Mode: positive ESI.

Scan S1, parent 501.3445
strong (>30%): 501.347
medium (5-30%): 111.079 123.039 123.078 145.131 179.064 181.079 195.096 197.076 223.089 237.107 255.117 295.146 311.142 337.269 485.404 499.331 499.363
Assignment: Not annotated. tR 6.9 min.

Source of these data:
Organism or sample type: Homo sapiens
Acquired on: maXis
Preparation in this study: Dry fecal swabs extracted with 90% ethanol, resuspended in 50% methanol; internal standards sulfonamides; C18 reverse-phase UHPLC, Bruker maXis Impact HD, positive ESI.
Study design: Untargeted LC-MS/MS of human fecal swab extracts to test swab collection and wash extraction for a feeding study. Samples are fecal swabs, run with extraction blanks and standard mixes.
Material: feces (swab extract)
Method: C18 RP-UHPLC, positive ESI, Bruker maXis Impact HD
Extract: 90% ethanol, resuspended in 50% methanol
Title: feeding study
